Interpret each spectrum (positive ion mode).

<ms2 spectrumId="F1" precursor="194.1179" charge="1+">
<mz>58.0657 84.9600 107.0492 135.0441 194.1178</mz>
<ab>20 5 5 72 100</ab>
<annotation>"C3H8N+" "" "C7H7O+" "C8H7O2+" "precursor"</annotation>
</ms2>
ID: [M]+ of C11H16NO2; best candidate, uncertain: (4-carboxyphenyl)methyl-trimethylazanium, C[N+](C)(C)Cc1ccc(C(=O)O)cc1. It comes off at 219 s.
Candidates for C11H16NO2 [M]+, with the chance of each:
- (4-carboxyphenyl)methyl-trimethylazanium, C[N+](C)(C)Cc1ccc(C(=O)O)cc1, p=58%
- (3-carboxyphenyl)methyl-trimethylazanium, C[N+](C)(C)Cc1cccc(C(=O)O)c1, p=6%
- none of these, p=36%

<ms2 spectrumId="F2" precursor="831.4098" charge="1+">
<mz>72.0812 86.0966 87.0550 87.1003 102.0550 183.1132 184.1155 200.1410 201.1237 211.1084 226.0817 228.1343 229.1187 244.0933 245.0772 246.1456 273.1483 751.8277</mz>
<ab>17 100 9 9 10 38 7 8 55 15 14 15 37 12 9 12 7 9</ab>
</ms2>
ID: No annotation. It comes off at 171 s.

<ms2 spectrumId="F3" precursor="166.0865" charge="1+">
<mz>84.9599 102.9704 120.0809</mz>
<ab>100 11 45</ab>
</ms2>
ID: The ion is C9H12NO2+. Some main peaks are unassigned, so the spectrum may be mixed. It comes off at 175 s.

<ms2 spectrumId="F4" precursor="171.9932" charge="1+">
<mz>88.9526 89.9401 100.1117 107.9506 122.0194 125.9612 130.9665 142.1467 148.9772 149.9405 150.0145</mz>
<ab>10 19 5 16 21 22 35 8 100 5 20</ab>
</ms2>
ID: Likely inorganic or metal-containing ion. It comes off at 239 s.

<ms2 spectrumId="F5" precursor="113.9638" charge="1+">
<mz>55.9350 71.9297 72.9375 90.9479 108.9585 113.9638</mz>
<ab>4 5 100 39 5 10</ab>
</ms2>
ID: Likely inorganic or metal-containing ion. It comes off at 194 s.

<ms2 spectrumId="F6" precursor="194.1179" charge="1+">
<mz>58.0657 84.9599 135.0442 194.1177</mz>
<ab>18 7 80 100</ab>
<annotation>"C3H8N+" "" "C8H7O2+" "precursor"</annotation>
</ms2>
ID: [M]+ of C11H16NO2; best candidate, uncertain: (4-carboxyphenyl)methyl-trimethylazanium, C[N+](C)(C)Cc1ccc(C(=O)O)cc1. It comes off at 189 s.
Candidates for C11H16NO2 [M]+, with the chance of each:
- (4-carboxyphenyl)methyl-trimethylazanium, C[N+](C)(C)Cc1ccc(C(=O)O)cc1, p=57%
- (3-carboxyphenyl)methyl-trimethylazanium, C[N+](C)(C)Cc1cccc(C(=O)O)c1, p=6%
- none of these, p=37%

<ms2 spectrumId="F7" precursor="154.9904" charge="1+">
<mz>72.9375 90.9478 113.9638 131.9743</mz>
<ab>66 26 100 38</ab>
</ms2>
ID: Likely inorganic or metal-containing ion. It comes off at 215 s.

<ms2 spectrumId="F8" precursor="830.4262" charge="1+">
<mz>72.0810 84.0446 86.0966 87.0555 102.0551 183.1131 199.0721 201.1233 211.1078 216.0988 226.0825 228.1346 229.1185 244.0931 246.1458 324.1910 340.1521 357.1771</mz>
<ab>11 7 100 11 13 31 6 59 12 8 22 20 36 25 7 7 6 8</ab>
<annotation>"C4H10N+" "C4H6NO+" "C5H12N+" "C3H7N2O+" "C4H8NO2+" "C9H15N2O2+" "" "C9H17N2O3+" "C10H15N2O3+" "" "C9H12N3O4+" "C10H18N3O3+" "C10H17N2O4+" "C9H14N3O5+" "" "" "C16H18N7O2+" ""</annotation>
</ms2>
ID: Likely formula C35H59N9O14 ([M+H]+, ion C35H60N9O14+). It comes off at 172 s.

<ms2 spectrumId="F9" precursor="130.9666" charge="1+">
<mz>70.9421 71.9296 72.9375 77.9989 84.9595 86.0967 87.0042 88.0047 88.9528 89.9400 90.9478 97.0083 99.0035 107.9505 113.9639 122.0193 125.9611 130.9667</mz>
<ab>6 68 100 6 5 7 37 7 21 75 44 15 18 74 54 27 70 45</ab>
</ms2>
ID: Reads as iron adduct ion (FeC2H5NO2+). It comes off at 203 s.

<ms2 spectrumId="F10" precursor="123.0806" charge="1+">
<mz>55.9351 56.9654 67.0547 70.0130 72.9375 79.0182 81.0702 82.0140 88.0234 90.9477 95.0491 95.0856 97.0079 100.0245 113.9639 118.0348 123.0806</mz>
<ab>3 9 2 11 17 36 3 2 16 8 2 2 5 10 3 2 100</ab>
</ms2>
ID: Likely formula C8H10O ([M+H]+, ion C8H11O+). It comes off at 226 s.

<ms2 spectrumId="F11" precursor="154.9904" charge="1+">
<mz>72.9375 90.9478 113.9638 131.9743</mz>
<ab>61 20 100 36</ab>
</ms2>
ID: Likely inorganic or metal-containing ion. It comes off at 183 s.

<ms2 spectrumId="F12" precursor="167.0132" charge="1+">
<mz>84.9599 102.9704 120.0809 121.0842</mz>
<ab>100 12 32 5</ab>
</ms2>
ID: Reads as calcium adduct ion (CaC5H7N2O2+). It comes off at 177 s.

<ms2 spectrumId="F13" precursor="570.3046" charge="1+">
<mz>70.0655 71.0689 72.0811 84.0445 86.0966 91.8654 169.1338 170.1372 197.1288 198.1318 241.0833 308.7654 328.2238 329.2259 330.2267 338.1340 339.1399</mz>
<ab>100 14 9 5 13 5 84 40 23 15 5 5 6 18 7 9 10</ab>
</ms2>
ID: Unassigned. It comes off at 186 s.

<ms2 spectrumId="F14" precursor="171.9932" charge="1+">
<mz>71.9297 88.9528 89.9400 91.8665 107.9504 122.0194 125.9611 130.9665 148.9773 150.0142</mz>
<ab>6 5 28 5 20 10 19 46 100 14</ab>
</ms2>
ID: Likely inorganic or metal-containing ion. It comes off at 207 s.

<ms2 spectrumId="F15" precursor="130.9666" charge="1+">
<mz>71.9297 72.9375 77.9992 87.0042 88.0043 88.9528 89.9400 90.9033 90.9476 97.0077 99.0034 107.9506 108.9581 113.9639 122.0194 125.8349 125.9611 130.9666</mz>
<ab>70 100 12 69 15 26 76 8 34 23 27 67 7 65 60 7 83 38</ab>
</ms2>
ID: Reads as iron adduct ion (FeC2H5NO2+). It comes off at 234 s.

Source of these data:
Organism or sample type: Pseudomonas psychrophila
MS platform: Q Exactive
Preparation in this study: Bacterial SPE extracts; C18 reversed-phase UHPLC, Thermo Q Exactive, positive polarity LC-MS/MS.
Method: C18 RP, positive, Q Exactive
Dataset: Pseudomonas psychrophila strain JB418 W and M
Keywords: bacteria, cheese culture
